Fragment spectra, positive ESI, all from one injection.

spec = Spectrum(id="S1", pepmass=725.5472, peaks=[(357.2031, 11, "C20H30NaO4+"), (369.3510, 2), (370.3536, 2), (371.3555, 1), (725.5478, 100, "C47H74NaO4+ precursor")])
Annotation: [M+Na]+ of C47H74O4; best candidate, uncertain: CCCCCC(O)C=CC1C(=O)C=CC1CC=CCCCC(=O)OC1CCC2(C)C(=CCC3C2CCC2(C)C(C(C)CCCC(C)C)CCC32)C1. Observed at 8.9 min.
Candidates for C47H74O4 [M+Na]+, with the chance of each: 70% CCCCCC(O)C=CC1C(=O)C=CC1CC=CCCCC(=O)OC1CCC2(C)C(=CCC3C2CCC2(C)C(C(C)CCCC(C)C)CCC32)C1 | 30% something else

spec = Spectrum(id="S2", pepmass=647.5551, peaks=[(279.1934, 1), (332.3221, 2), (341.3054, 12, "C21H41O3+"), (360.3544, 2), (369.3503, 2), (607.5665, 44), (612.5969, 29), (642.5134, 2), (642.6024, 7), (647.5571, 100, "C39H76NaO5+ precursor")])
Annotation: Tentative composition C39H76NaO5+. Observed at 9.0 min.

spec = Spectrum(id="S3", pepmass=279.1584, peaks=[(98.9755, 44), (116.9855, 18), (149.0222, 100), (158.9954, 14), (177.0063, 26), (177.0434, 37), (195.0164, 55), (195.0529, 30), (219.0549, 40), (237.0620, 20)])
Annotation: Composition C16H23O4+; not identified further. Much of the strong signal is not assigned to this ion. Observed at 9.0 min.

spec = Spectrum(id="S4", pepmass=445.3668, peaks=[(139.0749, 13, "C8H11O2+"), (149.0225, 8, "C8H5O3+"), (195.0529, 8), (219.0563, 9), (279.0930, 17), (289.2899, 9, "C21H37+ loss of C8H12O3"), (307.2990, 10, "C21H39O+ loss of C8H10O2"), (417.3721, 14, "C28H49O2+ loss of CO"), (427.3575, 12, "C29H47O2+ loss of H2O"), (445.3680, 100, "C29H49O3+ precursor")])
Annotation: Tentative composition C29H49O3+. Observed at 9.0 min.

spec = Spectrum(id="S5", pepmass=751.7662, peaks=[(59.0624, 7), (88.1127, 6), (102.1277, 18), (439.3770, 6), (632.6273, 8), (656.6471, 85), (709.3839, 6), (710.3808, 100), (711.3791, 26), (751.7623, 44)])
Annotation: Small ions: 102.1277 C6H16N+, 88.1127 C5H14N+. Observed at 9.0 min.

spec = Spectrum(id="S6", pepmass=529.4591, peaks=[(219.1733, 9, "C15H23O+"), (221.1163, 2, "C13H17O3+"), (235.1680, 12, "C15H23O2+"), (259.1673, 2), (417.3358, 3, "C27H45O3+ loss of C8H16"), (473.4008, 3, "C31H53O3+ loss of C4H8"), (487.4486, 11, "C33H59O2+ loss of C2H2O"), (512.3658, 2), (512.4735, 3), (529.4582, 100, "C35H61O3+ precursor")])
Annotation: Tentative composition C35H61O3+. Observed at 9.0 min.
Candidates for C35H60O3 [M+H]+, with the chance of each: 12% CCCCCCCCCCCCCCCCCCOC(=O)C=Cc1cc(C(C)(C)C)c(O)c(C(C)(C)C)c1 | 88% something else

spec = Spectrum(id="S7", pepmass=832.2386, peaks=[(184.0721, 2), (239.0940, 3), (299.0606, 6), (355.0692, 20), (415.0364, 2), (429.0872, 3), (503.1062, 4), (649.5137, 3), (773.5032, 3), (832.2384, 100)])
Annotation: Likely siloxane background ion. This scan alone may not settle the call. Observed at 9.1 min.

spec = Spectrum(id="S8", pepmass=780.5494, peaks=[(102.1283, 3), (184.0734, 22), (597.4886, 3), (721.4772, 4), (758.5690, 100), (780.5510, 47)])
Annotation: Tentative composition C42H80NNaO8P+. Another ion of the same compound would help confirm this. Much of the strong signal is not assigned to this ion. Observed at 9.1 min.

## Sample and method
Sample origin: Mus musculus
Study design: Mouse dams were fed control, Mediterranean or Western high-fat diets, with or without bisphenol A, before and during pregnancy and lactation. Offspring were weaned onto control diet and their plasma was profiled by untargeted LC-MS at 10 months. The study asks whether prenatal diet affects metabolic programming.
Material: plasma
Time: 10 months
Treatment: maternal Western diet plus BPA
Dataset: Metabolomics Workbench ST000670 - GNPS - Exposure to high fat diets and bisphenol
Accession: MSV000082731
